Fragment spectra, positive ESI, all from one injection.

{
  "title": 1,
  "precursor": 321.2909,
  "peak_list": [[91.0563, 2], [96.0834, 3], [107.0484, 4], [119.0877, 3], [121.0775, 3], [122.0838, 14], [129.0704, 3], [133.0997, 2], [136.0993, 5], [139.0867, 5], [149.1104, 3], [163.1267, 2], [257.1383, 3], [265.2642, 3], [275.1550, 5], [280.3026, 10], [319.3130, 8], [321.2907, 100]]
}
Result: Best ion formula, uncertain: C20H37N2O+. Elutes at 7.0 min.

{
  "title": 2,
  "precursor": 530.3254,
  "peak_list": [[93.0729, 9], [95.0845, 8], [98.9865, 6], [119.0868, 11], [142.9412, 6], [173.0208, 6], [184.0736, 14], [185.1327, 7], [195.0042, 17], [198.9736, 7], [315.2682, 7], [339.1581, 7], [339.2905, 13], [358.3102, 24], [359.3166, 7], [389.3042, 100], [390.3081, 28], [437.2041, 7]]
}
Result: Composition C27H49NO7P+; not identified further. A better scan would help confirm this. Elutes at 6.8 min.

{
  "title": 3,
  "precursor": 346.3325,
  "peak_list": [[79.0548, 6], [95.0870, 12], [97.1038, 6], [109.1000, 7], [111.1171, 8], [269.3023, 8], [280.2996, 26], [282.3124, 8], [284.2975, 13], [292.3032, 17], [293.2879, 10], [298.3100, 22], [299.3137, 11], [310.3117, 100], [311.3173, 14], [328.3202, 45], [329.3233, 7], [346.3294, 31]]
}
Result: Precursor loses 2 H2O to 310.3117. By mass alone: 111.1171 C8H15+, 79.0548 C6H7+. No formula scored well. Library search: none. Elutes at 6.5 min.

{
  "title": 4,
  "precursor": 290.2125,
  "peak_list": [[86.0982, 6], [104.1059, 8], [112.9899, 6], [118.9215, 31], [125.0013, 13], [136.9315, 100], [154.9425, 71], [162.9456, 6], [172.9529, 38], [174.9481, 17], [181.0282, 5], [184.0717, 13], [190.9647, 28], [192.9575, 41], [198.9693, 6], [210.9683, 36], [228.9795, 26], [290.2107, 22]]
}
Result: Best ion formula, uncertain: C18H28NO2+. A better scan would help confirm this. Some main peaks are unassigned, so the spectrum may be mixed. Elutes at 6.6 min.

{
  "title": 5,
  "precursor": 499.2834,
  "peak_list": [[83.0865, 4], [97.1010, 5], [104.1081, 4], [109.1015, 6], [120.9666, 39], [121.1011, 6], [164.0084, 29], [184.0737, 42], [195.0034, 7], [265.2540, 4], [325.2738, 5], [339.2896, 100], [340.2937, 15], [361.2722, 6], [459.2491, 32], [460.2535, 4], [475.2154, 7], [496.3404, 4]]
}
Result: By mass alone: 121.1011 C9H13+, 109.1015 C8H13+, 97.1010 C7H13+. No formula scored well. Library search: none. Elutes at 6.6 min.

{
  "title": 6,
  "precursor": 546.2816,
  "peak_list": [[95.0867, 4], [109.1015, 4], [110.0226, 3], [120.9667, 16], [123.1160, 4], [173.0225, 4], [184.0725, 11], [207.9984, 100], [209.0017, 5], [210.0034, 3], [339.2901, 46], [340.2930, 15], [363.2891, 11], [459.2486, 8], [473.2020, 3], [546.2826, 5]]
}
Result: Probably LPS 18:1, C24H46NO9P, as [M+Na]+. Elutes at 6.6 min.
Peak formulas, by exact mass: m/z 95.0867 C7H11+; m/z 207.9984 C3H8NNaO6P+; m/z 339.2901 C21H39O3+; m/z 459.2486 C21H41NaO7P+ (loss of C3H5NO2); m/z 546.2826 precursor

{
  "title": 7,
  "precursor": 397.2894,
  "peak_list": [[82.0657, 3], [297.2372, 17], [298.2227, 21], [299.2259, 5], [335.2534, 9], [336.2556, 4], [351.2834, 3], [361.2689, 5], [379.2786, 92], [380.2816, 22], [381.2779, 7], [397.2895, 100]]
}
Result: Precursor loses H2O to 379.2786. Tentative formulas, best first: C22H41N2O2S+ (53% of fragment height). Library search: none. Elutes at 7.0 min.

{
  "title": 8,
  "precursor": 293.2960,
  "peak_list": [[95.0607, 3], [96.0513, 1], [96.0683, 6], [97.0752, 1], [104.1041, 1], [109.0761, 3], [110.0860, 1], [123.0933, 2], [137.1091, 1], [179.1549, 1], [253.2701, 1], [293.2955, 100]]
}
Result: Best ion formula, uncertain: C19H37N2+. Elutes at 6.7 min.
Peak formulas, by exact mass: m/z 95.0607 C5H7N2+; m/z 109.0761 C6H9N2+; m/z 179.1549 C11H19N2+; m/z 293.2955 precursor
Candidates for C19H36N2 [M+H]+, with the chance of each: 3-methyl-2-pentadecyl-1H-imidazol-3-ium, CCCCCCCCCCCCCCCc1nccn1C 0.16; 1-methyl-2-(2-pentyldecyl)imidazole, CCCCCCCCC(CCCCC)Cc1nccn1C 0.09; 5-methyl-2-pentadecyl-1H-imidazole, CCCCCCCCCCCCCCCc1ncc(C)[nH]1 0.06; none of these 0.69

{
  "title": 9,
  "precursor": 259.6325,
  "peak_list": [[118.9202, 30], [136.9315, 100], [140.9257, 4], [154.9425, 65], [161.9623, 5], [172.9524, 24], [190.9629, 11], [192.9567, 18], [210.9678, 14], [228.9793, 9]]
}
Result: Reads as inorganic or metal-containing ion. Elutes at 6.6 min.

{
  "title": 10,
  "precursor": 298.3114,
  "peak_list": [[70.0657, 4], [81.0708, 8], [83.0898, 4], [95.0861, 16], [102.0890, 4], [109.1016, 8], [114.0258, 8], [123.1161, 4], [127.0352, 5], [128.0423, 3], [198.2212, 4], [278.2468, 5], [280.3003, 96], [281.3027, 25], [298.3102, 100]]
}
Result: Best ion formula, uncertain: C19H40NO+. The call may need more than this one scan. Elutes at 6.9 min.
Peak formulas, by exact mass: m/z 70.0657 C4H8N+; m/z 81.0708 C6H9+; m/z 95.0861 C7H11+; m/z 109.1016 C8H13+; m/z 280.3003 C19H38N+ (loss of H2O); m/z 298.3102 precursor

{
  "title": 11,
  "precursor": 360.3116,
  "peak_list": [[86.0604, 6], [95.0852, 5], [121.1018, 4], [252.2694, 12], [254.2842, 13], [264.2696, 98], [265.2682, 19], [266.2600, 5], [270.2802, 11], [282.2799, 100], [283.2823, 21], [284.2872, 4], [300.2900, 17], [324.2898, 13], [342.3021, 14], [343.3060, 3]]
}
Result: Tentatively the lipid Cer 20:0;O3 (C20H41NO4, [M+H]+). Elutes at 6.7 min.
Peak formulas, by exact mass: m/z 86.0604 C4H8NO+; m/z 95.0852 C7H11+; m/z 121.1018 C9H13+; m/z 252.2694 C17H34N+; m/z 254.2842 C17H36N+; m/z 264.2696 C18H34N+ (loss of C2H8O4); m/z 270.2802 C17H36NO+ (loss of C3H6O3); m/z 282.2799 C18H36NO+ (loss of C2H6O3); m/z 300.2900 C18H38NO2+ (loss of C2H4O2); m/z 324.2898 C20H38NO2+ (loss of 2 H2O); m/z 342.3021 C20H40NO3+ (loss of H2O)

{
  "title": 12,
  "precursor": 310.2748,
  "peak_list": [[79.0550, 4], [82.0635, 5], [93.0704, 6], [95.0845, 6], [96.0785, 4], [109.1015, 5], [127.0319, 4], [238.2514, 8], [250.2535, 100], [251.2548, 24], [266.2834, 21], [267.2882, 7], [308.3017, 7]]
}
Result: Composition C19H36NO2+; not identified further. A better scan would help confirm this. Elutes at 6.8 min.
Peak formulas, by exact mass: m/z 79.0550 C6H7+; m/z 93.0704 C7H9+; m/z 109.1015 C8H13+; m/z 250.2535 C17H32N+ (loss of C2H4O2)

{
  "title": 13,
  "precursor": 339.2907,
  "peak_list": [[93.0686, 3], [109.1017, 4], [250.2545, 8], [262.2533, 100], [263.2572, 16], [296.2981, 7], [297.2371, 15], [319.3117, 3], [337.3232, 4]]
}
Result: Best ion formula, uncertain: C21H39O3+. A better scan would help confirm this. Some main peaks are unassigned, so the spectrum may be mixed. Elutes at 6.7 min.

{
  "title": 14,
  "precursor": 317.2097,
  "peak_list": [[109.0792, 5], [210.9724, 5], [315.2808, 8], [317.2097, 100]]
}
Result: Composition C18H30NaO3+; not identified further. Another ion of the same compound would help confirm this. Elutes at 6.8 min.

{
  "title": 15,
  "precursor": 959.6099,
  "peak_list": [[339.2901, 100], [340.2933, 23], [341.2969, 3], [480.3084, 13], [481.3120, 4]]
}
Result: Best ion formula, uncertain: C46H93N2O14P2+. Elutes at 6.6 min.
Peak formulas, by exact mass: m/z 339.2901 C21H39O3+

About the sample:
Organism: Homo sapiens
Acquired on: maXis
Time: time point 1
Material: saliva
Extract: methanol
Treatment: before tooth brushing
Data set: SEED - Saliva Metabolomics
Tags: SEED, Saliva
MassIVE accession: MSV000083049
